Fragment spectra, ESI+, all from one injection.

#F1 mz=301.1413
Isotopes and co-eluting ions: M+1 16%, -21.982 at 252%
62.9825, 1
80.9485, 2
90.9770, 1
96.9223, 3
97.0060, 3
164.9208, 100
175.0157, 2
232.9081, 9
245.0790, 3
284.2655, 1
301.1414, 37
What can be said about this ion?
The ion is C16H22NaO4+. This ion alone may not settle the call. Some main peaks are unassigned, so the spectrum may be mixed. Elutes at 9.6 min. CE 27.5.

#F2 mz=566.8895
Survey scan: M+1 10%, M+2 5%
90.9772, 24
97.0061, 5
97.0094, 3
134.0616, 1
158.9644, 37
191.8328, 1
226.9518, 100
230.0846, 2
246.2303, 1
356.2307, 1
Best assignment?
Likely inorganic or metal-containing ion. (p = 0.80). Elutes at 9.6 min. CE 27.5.

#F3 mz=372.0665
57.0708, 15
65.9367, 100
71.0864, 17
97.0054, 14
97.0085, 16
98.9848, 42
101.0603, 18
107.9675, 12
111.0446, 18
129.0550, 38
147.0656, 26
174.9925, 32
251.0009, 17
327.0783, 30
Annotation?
Fragments with one fitting formula: 147.0656 C6H11O4+, 129.0550 C6H9O3+, 111.0446 C6H7O2+, 101.0603 C5H9O2+. The spectrum may be mixed. Elutes at 9.6 min. CE 27.5.

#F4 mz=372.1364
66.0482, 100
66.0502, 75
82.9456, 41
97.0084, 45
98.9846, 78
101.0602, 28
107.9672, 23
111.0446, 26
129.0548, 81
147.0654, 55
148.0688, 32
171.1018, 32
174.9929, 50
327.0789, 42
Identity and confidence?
Losses from the precursor: C2H7N to 327.0789. Fragments with one fitting formula: 171.1018 C9H15O3+, 147.0654 C6H11O4+, 129.0548 C6H9O3+, 111.0446 C6H7O2+, 101.0602 C5H9O2+. The spectrum may be mixed. Elutes at 9.7 min. CE 27.5.

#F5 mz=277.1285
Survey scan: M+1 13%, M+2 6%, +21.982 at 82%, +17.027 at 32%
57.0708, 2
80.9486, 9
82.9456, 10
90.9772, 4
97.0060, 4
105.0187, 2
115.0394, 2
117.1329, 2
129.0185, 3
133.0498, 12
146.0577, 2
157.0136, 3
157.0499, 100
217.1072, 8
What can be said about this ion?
[M+H]+ of C12H20O7, probably Triethyl citrate, CCOC(=O)CC(O)(CC(=O)OCC)C(=O)OCC. Class: Carboxylic acids and derivatives. (p = 0.90). Elutes at 9.7 min. CE 27.5.
Possible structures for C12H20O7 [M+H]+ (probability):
- Triethyl citrate, CCOC(=O)CC(O)(CC(=O)OCC)C(=O)OCC (0.90)
- none of these (0.10)
Fragment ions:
- 217.1072 C10H17O5+ (C2H4O2 lost)
- 157.0499 C7H9O4+
- 133.0498 C5H9O4+

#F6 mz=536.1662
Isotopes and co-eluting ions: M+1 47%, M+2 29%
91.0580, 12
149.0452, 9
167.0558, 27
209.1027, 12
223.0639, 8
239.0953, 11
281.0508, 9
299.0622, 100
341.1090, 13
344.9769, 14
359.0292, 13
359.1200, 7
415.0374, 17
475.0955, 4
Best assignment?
Likely siloxane background ion. (p = 0.95). Elutes at 9.7 min. CE 27.5.

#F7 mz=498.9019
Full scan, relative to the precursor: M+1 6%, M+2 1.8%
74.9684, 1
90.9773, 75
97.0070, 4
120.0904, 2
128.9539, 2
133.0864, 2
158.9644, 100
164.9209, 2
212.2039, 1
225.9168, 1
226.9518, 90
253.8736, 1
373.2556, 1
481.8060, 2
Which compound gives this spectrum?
Reads as salt cluster ion (C7H3O10F6Na6+). (p = 0.96). Elutes at 9.7 min. CE 27.5.

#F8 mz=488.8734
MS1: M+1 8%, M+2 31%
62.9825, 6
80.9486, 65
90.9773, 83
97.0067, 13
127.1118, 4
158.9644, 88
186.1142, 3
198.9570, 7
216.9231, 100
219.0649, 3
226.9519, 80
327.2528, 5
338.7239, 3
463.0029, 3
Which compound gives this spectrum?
Likely inorganic or metal-containing ion. (p = 0.80). Elutes at 9.7 min. CE 27.5.

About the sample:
Source: Homo sapiens
Acquired on: Thermo Q Exactive Orbitrap
Sample metadata: treatment: adipogenic differentiation cocktail; time: day 0; method: hexane phase; reversed phase C18; positive mode; extract: hexane phase; material: Adipocyte spheroids; strain: TERT-hWA
Title: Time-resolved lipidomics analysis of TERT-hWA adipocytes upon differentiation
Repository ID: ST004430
